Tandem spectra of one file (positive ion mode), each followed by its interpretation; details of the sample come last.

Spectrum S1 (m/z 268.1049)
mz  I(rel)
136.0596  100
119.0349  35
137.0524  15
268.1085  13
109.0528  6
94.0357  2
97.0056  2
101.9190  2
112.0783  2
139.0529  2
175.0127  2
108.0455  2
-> [M+H]+ of C10H13N5O4, probably Adenosine, Nc1ncnc2c1ncn2C1OC(CO)C(O)C1O. Class: Purine nucleosides. Retention 155 s.
Structure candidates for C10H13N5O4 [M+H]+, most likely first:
- Adenosine, Nc1ncnc2c1ncn2C1OC(CO)C(O)C1O: 0.86
- none of these: 0.14

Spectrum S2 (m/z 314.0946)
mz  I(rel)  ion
97.0252  100
136.0605  78
296.0876  21
119.0322  17  C4H7O4+
137.0457  13  C5H5N4O+
98.0292  12
297.0845  9
148.0629  7
109.0522  6
94.0373  4
164.0594  4
298.1025  4
91.0514  3
93.0267  3
118.0689  3
269.1877  3
135.0512  3
252.1108  3
110.0779  3
143.0065  3
279.0552  3
105.0417  2
112.0341  2
278.0169  2
108.0440  2
96.9435  2
96.0774  2
122.0595  2
238.0372  2
107.0556  2
123.0808  2
101.0024  2
-> [M+H]+ of C11H15N5O4S; a weak lead is 5'-Deoxy-5'-(methylsulfinyl)adenosine, C[S+]([O-])CC1OC(n2cnc3c(N)ncnc32)C(O)C1O or something close to it. Retention 159 s.
Structure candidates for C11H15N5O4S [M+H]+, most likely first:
- 5'-Deoxy-5'-(methylsulfinyl)adenosine, C[S+]([O-])CC1OC(n2cnc3c(N)ncnc32)C(O)C1O: 0.32
- Nc1ncnc2c1ncn2C1OC(COCS)C(O)C1O: 0.07
- COC1C(COS)OC(n2cnc3c(N)ncnc32)C1O: 0.06
- Nc1ncnc2c1ncn2C1OC(CO)C(O)C1OCS: 0.05
- CSOCC1OC(n2cnc3c(N)ncnc32)C(O)C1O: 0.04
- none of these: 0.46

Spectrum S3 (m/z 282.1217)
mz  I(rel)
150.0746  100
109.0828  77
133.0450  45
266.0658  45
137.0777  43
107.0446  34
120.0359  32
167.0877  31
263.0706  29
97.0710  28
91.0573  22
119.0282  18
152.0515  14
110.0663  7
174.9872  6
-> Tentative composition C11H16N5O4+. Some main peaks are unassigned, so the spectrum may be mixed. Retention 166 s.

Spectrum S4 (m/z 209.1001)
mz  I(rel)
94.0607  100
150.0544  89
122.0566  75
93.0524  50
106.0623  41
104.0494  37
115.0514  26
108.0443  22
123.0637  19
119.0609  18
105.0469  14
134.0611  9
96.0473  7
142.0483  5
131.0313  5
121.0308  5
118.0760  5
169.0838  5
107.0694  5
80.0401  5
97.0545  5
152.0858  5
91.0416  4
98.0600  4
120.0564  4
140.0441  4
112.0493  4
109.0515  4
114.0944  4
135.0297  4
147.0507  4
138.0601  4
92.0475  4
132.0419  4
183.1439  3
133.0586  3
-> Fragments with one fitting formula: 93.0524 C3H9O3+. Retention 182 s.

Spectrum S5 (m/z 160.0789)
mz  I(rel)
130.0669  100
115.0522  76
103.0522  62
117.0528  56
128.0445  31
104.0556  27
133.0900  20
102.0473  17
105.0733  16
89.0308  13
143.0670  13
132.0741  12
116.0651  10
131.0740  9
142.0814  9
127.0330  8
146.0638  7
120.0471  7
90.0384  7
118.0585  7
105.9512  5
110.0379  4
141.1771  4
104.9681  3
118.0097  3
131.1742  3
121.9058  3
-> Mass differences fit CH2O to 130.0669. Retention 189 s.

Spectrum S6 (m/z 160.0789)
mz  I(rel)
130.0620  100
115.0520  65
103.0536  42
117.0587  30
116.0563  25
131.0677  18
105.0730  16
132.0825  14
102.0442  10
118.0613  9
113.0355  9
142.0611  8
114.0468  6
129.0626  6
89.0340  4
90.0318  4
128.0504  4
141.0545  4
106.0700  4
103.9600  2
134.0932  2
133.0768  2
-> The ion is C10H10NO+. Retention 192 s.

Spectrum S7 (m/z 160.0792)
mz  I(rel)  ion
130.0655  100  C9H8N+ loss of CH2O
115.0535  74  C9H7+ loss of CH3NO
103.0489  41
117.0548  36
131.0663  27
102.0390  19
132.0812  19  C9H10N+ loss of CO
143.0681  15
160.0757  14  C10H10NO+ precursor
89.0329  11
129.0568  10
104.0514  8
116.0665  7
119.0658  6
142.0643  6  C10H8N+ loss of H2O
113.0383  5  C9H5+ loss of CH5NO
145.0569  4
141.0488  4
90.0412  3
127.0451  3
118.0538  3
105.0738  3
-> Ion C10H10NO+, likely [M+H]+ of C10H9NO; structure open. Retention 193 s.

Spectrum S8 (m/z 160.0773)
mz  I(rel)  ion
130.0629  100  C9H8N+ loss of CH2O
115.0537  61  C9H7+ loss of CH3NO
103.0540  40  C8H7+ loss of C2H3NO
160.0747  27  C10H10NO+ precursor
116.0515  24
117.0580  20
132.0779  11
102.0470  10
104.0560  9
143.0641  7
114.0413  7
133.0812  7
142.0648  6  C10H8N+ loss of H2O
131.0695  6
144.0710  6
90.0402  6
118.0612  5
128.0464  4
89.0326  3
98.0562  3
55.9785  3
129.0496  3
94.0462  2
101.0373  2
-> Ion C10H10NO+, likely [M+H]+ of C10H9NO; structure open. Retention 196 s.

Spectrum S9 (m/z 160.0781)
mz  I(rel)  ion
130.0647  100  C9H8N+ loss of CH2O
115.0544  75  C9H7+ loss of CH3NO
103.0517  61
131.0684  20
117.0591  19
132.0799  19  C9H10N+ loss of CO
102.0447  18
160.0780  16
116.0590  14
104.0524  11
128.0492  8  C9H6N+ loss of CH4O
118.0606  8
89.0337  6
143.0682  5
91.0508  5
133.0807  4
142.0710  4
113.0342  3
105.0663  3
-> Ion C10H10NO+, likely [M+H]+ of C10H9NO; structure open. Retention 202 s.

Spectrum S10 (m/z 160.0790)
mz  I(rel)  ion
130.0641  100  C9H8N+ loss of CH2O
115.0540  87  C9H7+ loss of CH3NO
103.0494  37
132.0798  33  C9H10N+ loss of CO
117.0589  24
116.0557  18
131.0679  15
118.0608  14
128.0484  12  C9H6N+ loss of CH4O
102.0417  11
129.0524  8
143.0684  7
104.0517  7
133.0856  6
142.0585  4
90.0427  4
146.0547  3
144.0722  3
-> Ion C10H10NO+, likely [M+H]+ of C10H9NO; structure open. Retention 205 s.

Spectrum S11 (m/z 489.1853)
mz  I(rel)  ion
125.0694  100  C6H9N2O+
181.0987  30
245.0958  28
108.0412  14
153.0975  11
126.0769  10
246.0931  6  C14H16NOS+
98.0579  5
267.0987  4
182.1434  4
127.0430  4
296.0097  3
114.0483  3
107.0526  3
315.9884  3
319.0098  3
314.0038  2
317.0414  2
330.0378  2
110.0697  2
94.0622  2
411.1209  2
291.1184  2
276.0044  2
288.0552  2
139.0458  2
407.1033  2
97.0690  2
-> Tentative composition C20H33N4O6S2+. Retention 214 s.
Structure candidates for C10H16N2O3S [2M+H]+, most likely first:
- Cyclo(L-Pro-OMet), C[S+]([O-])CCC1NC(=O)C2CCCN2C1=O: 0.30
- none of these: 0.70

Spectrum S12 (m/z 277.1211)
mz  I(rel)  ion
107.0476  100  C7H7O+
277.1207  32
93.0409  30
108.0548  22
104.0452  19
119.0476  17  C8H7O+
102.0624  16
91.0488  16  C2H7N2O2+
275.2136  14
125.0710  13  C6H9N2O+
148.0451  13
106.0614  13
124.1135  11
129.0457  9  C8H5N2+
122.0580  9  C7H8NO+
152.0680  6
128.0326  6  C5H6NO3+
113.0716  5  C5H9N2O+
115.8813  4
261.1012  3
-> Ion C14H17N2O4+, likely [M+H]+ of C14H16N2O4; structure open. This scan alone may not settle the call. Retention 247 s.

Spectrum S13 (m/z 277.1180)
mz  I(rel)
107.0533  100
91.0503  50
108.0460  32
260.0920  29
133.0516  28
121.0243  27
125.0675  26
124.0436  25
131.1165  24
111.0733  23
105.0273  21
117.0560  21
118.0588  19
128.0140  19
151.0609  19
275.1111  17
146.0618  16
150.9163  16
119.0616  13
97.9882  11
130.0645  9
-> Tentative composition C14H17N2O4+. This scan alone may not settle the call. Retention 250 s.

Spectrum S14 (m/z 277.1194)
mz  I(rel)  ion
107.0492  100  C7H7O+
277.1183  60  C14H17N2O4+ precursor
119.0469  20  C8H7O+
260.0766  12
117.0537  11  C5H9O3+
136.0869  11
91.0502  9  C2H7N2O2+
110.0936  8
86.0574  7
121.0467  7
259.0622  7
241.0561  6
128.0405  6
146.0648  6
118.0276  6  C7H4NO+
275.0983  6
96.0409  6
95.0435  5
100.9725  5
133.0571  5
134.0646  5
261.0974  4
-> Ion C14H17N2O4+, likely [M+H]+ of C14H16N2O4; structure open. Retention 256 s.

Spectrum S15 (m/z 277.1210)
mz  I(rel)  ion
107.0479  100  C7H7O+
91.0485  23  C2H7N2O2+
136.0717  21
119.0473  12  C8H7O+
114.0553  9  C5H8NO2+
93.0502  5
139.0881  4
258.1163  4
128.0309  4
110.0734  4
147.0348  4
113.0700  3
251.0878  3
115.0504  3
179.0276  3
260.0874  3
257.1334  3
99.0610  3
112.0366  3
133.0459  3
275.1497  3
272.1112  2
94.0550  2
-> [M+H]+ of C14H16N2O4; a weak lead is cyclo(3-Hydroxy-Pro-Tyr), O=C1NC(Cc2ccc(O)cc2)C(=O)N2CC(O)CC12 or something close to it. Retention 266 s.
Structure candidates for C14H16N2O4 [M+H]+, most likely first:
- cyclo(3-Hydroxy-Pro-Tyr), O=C1NC(Cc2ccc(O)cc2)C(=O)N2CC(O)CC12: 0.43
- none of these: 0.57

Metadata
Species: Streptomyces
MS platform: micrOTOF-Q II
Medium: A1 liquid medium
Insecticidal activity class: A
Extract: ethyl acetate
Method: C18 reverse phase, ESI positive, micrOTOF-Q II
Material: bacterial culture extract
Study: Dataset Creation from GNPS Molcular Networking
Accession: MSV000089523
